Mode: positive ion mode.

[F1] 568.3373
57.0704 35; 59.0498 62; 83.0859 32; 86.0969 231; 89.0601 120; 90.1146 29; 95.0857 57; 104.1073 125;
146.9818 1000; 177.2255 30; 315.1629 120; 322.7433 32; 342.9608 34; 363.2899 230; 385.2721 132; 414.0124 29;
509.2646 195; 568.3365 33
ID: Probably LPC 20:3, C28H52NO7P, as [M+Na]+. It comes off at 1391 s.
Peak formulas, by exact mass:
- 59.0498 C3H7O+
- 86.0969 C5H12N+
- 95.0857 C7H11+
- 104.1073 C5H14NO+
- 146.9818 C2H5NaO4P+
- 363.2899 C23H39O3+
- 509.2646 C25H43NaO7P+ loss of C3H9N
- 568.3365 C28H52NNaO7P+ precursor

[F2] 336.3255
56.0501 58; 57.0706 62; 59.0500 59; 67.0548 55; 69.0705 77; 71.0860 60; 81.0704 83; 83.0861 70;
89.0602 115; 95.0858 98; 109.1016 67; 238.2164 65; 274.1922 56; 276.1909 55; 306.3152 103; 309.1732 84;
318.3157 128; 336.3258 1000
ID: A weak lead: SPB 22:2;O2, C22H43NO2, [M+H-H2O]+. It comes off at 1397 s.
Peak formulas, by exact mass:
- 56.0501 C3H6N+
- 57.0706 C4H9+
- 59.0500 C3H7O+
- 67.0548 C5H7+
- 69.0705 C5H9+
- 71.0860 C5H11+
- 81.0704 C6H9+
- 83.0861 C6H11+
- 95.0858 C7H11+
- 109.1016 C8H13+
- 238.2164 C15H28NO+ loss of C7H14
- 318.3157 C22H40N+ loss of H2O
- 336.3258 C22H42NO+ precursor

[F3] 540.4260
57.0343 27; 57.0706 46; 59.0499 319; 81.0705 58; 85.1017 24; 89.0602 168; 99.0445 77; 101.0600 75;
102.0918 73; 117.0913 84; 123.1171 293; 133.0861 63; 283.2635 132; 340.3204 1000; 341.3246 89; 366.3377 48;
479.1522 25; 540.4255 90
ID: Composition C31H58NO6+; not identified further. It comes off at 1397 s.

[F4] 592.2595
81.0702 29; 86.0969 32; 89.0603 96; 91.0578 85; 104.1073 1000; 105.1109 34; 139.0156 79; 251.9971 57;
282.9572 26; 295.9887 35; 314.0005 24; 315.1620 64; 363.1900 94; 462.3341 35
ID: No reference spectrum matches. No confident formula. By mass alone: 104.1073 C5H14NO+, 89.0603 C4H9O2+. Commonly read as 104.1073 (choline), though other structures fit. It comes off at 1398 s.

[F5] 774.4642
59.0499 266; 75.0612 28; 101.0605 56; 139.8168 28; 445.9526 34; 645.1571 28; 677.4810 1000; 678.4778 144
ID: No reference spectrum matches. No confident formula. By mass alone: 101.0605 C5H9O2+, 59.0499 C3H7O+. It comes off at 1406 s.

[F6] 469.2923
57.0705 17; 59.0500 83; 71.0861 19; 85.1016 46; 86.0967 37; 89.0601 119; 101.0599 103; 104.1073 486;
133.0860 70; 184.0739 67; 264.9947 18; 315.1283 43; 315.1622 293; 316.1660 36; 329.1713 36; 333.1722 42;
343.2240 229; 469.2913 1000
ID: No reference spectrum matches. No confident formula. By mass alone: 133.0860 C6H13O3+, 104.1073 C5H14NO+, 101.0599 C5H9O2+, 89.0601 C4H9O2+, 86.0967 C5H12N+, 85.1016 C6H13+. Commonly read as 104.1073 (choline), 89.0601 (polyethylene glycol unit), though other structures fit. It comes off at 1410 s.

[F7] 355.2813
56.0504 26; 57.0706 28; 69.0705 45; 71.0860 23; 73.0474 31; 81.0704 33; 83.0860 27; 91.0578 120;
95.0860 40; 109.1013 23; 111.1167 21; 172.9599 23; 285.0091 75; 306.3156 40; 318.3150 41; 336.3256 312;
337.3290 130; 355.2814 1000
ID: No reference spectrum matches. No confident formula. By mass alone: 111.1167 C8H15+, 109.1013 C8H13+, 95.0860 C7H11+, 83.0860 C6H11+, 81.0704 C6H9+, 71.0860 C5H11+, 69.0705 C5H9+, 57.0706 C4H9+. It comes off at 1415 s.

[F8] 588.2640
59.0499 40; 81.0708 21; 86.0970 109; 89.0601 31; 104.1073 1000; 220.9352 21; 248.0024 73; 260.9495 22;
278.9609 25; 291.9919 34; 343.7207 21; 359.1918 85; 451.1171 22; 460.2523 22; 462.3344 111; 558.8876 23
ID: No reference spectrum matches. No confident formula. By mass alone: 104.1073 C5H14NO+, 86.0970 C5H12N+. Commonly read as 104.1073 (choline), though other structures fit. It comes off at 1418 s.

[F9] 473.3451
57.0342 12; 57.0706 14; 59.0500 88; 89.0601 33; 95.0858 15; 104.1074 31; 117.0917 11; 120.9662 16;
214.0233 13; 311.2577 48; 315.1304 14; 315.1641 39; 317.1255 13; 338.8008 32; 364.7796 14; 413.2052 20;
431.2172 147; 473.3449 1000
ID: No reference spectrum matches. No confident formula. By mass alone: 117.0917 C6H13O2+, 104.1074 C5H14NO+, 95.0858 C7H11+, 89.0601 C4H9O2+. Commonly read as 104.1074 (choline), 89.0601 (polyethylene glycol unit), though other structures fit. It comes off at 1419 s.

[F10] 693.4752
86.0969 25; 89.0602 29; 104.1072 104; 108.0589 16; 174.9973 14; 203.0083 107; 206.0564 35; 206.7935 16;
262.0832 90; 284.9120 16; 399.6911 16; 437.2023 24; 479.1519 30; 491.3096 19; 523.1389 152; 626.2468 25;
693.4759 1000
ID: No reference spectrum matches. No confident formula. By mass alone: 104.1072 C5H14NO+, 89.0602 C4H9O2+, 86.0969 C5H12N+. Commonly read as 104.1072 (choline), 89.0602 (polyethylene glycol unit), 86.0969 (leucine or isoleucine immonium), though other structures fit. It comes off at 1419 s.

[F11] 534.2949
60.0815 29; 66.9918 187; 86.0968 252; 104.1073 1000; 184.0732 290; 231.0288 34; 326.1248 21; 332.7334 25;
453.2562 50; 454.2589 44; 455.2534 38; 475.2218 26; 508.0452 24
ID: A weak lead: LPC 16:0, C24H50NO7P, [M+K]+. It comes off at 1425 s.
Peak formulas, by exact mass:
- 86.0968 C5H12N+
- 104.1073 C5H14NO+

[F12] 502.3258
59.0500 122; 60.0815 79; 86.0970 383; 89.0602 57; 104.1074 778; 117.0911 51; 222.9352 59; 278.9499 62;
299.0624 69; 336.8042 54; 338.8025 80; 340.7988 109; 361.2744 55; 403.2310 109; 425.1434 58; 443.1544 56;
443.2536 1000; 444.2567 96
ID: Likely formula C24H50NO6P ([M+Na]+, ion C24H50NNaO6P+). Likely class: Glycerophospholipids. It comes off at 1427 s.
Peak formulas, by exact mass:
- 59.0500 C3H7O+
- 60.0815 C3H10N+
- 86.0970 C5H12N+
- 104.1074 C5H14NO+
- 117.0911 C6H13O2+
- 361.2744 C23H37O3+
- 443.2536 C21H41NaO6P+ loss of C3H9N

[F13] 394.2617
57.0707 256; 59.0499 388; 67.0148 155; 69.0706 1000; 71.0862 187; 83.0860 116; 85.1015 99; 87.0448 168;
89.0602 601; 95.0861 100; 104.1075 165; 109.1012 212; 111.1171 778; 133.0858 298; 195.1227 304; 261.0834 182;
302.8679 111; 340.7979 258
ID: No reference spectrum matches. Tentative formulas, best first: C19H40NO5S+, score 0.72. If right, neutral C19H39NO5S, [M+H]+. Assuming C19H40NO5S+: assigned ions: 195.1227 C8H19O5+, 111.1171 C8H15+, 109.1012 C8H13+, 104.1075 C5H14NO+, 95.0861 C7H11+, 87.0448 C4H7O2+, 85.1015 C6H13+, 83.0860 C6H11+, 71.0862 C5H11+, 69.0706 C5H9+, 59.0499 C3H7O+, 57.0707 C4H9+. It comes off at 1433 s.

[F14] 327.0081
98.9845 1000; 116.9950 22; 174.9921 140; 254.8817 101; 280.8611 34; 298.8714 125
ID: Best ion formula, uncertain: C9H19Cl3O4P+. Likely class: Organic phosphoric acids and derivatives. It comes off at 1434 s.
Chance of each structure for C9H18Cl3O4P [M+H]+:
- Tris(1-chloro-2-propyl)phosphate, CC(CCl)OP(=O)(OC(C)CCl)OC(C)CCl, p=0.22
- none of these, p=0.78

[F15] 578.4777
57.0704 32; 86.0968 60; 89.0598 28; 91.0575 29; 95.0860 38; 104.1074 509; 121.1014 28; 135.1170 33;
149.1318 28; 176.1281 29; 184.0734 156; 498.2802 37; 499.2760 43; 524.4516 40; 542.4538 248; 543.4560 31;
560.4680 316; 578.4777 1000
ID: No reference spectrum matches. No confident formula. Neutral losses: H2O to 560.4680. By mass alone: 135.1170 C10H15+, 121.1014 C9H13+, 104.1074 C5H14NO+, 95.0860 C7H11+, 89.0598 C4H9O2+, 86.0968 C5H12N+, 57.0704 C4H9+. Commonly read as 104.1074 (choline), though other structures fit. It comes off at 1439 s.

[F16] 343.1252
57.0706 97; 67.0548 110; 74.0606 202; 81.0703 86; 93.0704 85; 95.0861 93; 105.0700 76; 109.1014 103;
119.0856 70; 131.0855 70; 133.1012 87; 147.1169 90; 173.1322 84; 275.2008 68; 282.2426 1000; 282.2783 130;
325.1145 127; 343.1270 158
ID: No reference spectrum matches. No confident formula. By mass alone: 147.1169 C11H15+, 133.1012 C10H13+, 131.0855 C10H11+, 119.0856 C9H11+, 109.1014 C8H13+, 105.0700 C8H9+, 95.0861 C7H11+, 93.0704 C7H9+, 81.0703 C6H9+, 74.0606 C3H8NO+, 67.0548 C5H7+. It comes off at 1452 s.

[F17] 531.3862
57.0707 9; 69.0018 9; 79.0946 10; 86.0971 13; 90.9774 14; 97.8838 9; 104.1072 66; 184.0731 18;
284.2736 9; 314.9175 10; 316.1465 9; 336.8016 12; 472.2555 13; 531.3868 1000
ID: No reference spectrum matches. No confident formula. By mass alone: 104.1072 C5H14NO+, 86.0971 C5H12N+. Commonly read as 104.1072 (choline), though other structures fit. It comes off at 1454 s.

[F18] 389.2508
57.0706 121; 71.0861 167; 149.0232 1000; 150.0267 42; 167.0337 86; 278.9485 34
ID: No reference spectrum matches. Tentative formulas, best first: C18H38NaO7+, score 0.17. By mass alone: 71.0861 C5H11+. It comes off at 1455 s.

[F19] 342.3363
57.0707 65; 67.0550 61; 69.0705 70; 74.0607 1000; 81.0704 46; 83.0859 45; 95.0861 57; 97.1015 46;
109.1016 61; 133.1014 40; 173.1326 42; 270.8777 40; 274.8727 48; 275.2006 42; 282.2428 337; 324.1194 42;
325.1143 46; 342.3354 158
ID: Likely formula C21H43NO2 ([M+H]+, ion C21H44NO2+). It comes off at 1462 s.
Peak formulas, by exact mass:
- 57.0707 C4H9+
- 67.0550 C5H7+
- 69.0705 C5H9+
- 74.0607 C3H8NO+
- 81.0704 C6H9+
- 83.0859 C6H11+
- 95.0861 C7H11+
- 97.1015 C7H13+
- 109.1016 C8H13+
- 342.3354 C21H44NO2+ precursor

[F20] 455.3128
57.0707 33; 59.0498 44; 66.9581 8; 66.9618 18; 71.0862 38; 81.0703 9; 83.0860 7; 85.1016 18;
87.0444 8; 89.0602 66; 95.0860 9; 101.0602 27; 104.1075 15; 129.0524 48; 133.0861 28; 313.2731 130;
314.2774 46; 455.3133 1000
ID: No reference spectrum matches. No confident formula. By mass alone: 133.0861 C6H13O3+, 104.1075 C5H14NO+, 101.0602 C5H9O2+, 95.0860 C7H11+, 89.0602 C4H9O2+, 87.0444 C4H7O2+, 85.1016 C6H13+, 83.0860 C6H11+, 81.0703 C6H9+, 71.0862 C5H11+, 59.0498 C3H7O+. Commonly read as 133.0861 (polyethylene glycol unit), 89.0602 (polyethylene glycol unit), though other structures fit. It comes off at 1475 s.

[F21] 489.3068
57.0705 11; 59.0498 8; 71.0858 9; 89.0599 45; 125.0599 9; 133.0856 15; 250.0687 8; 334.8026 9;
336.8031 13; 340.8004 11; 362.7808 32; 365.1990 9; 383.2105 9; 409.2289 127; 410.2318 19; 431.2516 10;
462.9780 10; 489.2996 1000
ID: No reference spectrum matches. No confident formula. By mass alone: 125.0599 C7H9O2+, 89.0599 C4H9O2+, 71.0858 C5H11+, 59.0498 C3H7O+, 57.0705 C4H9+. Commonly read as 89.0599 (polyethylene glycol unit), though other structures fit. It comes off at 1477 s.

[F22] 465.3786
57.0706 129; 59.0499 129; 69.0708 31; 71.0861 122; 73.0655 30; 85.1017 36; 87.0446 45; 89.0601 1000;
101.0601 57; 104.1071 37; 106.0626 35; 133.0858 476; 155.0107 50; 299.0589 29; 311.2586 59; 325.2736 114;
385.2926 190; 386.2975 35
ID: Likely formula C25H52O7 ([M+H]+, ion C25H53O7+). It comes off at 1485 s.
Chance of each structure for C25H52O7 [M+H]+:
- CCCCCCCCCCCCCOCCOCCOCCOCCOCCOCCO, p=0.34
- CCCCCCCCCCCCOCC(C)OCCOCCOCCOCCOCCO (in silico), p=0.03
- CCCCCCCCCCCCOCCCOCCOCCOCCOCCOCCO (in silico), p=0.03
- none of these, p=0.60
Peak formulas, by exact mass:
- 57.0706 C4H9+
- 59.0499 C3H7O+
- 71.0861 C5H11+
- 87.0446 C4H7O2+
- 101.0601 C5H9O2+

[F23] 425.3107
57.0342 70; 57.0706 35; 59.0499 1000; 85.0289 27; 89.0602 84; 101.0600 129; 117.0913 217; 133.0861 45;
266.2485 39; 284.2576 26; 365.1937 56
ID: [M+H]+ of C21H44O8, probably PPG (7), CC(O)COC(C)COC(C)COC(C)COC(C)COC(C)COC(C)CO. Likely class: Organooxygen compounds. It comes off at 1491 s.
Chance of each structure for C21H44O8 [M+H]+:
- PPG (7), CC(O)COC(C)COC(C)COC(C)COC(C)COC(C)COC(C)CO, p=0.71
- none of these, p=0.29
Peak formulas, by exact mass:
- 57.0342 C3H5O+
- 59.0499 C3H7O+
- 89.0602 C4H9O2+ (*COC(C)CO)
- 101.0600 C5H9O2+
- 117.0913 C6H13O2+
- 133.0861 C6H13O3+

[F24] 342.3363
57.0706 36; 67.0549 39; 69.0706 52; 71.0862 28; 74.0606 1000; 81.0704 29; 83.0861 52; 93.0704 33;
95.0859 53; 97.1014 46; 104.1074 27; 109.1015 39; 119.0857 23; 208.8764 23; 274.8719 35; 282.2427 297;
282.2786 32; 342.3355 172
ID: Likely formula C21H43NO2 ([M+H]+, ion C21H44NO2+). It comes off at 1496 s.
Peak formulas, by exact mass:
- 69.0706 C5H9+
- 74.0606 C3H8NO+
- 83.0861 C6H11+
- 95.0859 C7H11+
- 97.1014 C7H13+
- 342.3355 C21H44NO2+ precursor

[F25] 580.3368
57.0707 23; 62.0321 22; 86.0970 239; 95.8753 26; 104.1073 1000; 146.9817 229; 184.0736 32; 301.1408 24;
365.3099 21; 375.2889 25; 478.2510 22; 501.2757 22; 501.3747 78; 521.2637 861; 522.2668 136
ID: A weak lead: LPC 21:4, C29H52NO7P, [M+Na]+. It comes off at 1497 s.
Peak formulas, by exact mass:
- 86.0970 C5H12N+
- 104.1073 C5H14NO+
- 146.9817 C2H5NaO4P+
- 521.2637 C26H43NaO7P+ loss of C3H9N

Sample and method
Organism: Bathymodiolus childressi
Mass spectrometer: Q Exactive
Preparation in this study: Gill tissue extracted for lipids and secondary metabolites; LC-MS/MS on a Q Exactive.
This injection: material: gill tissue
Study: Bathymodiolus comp
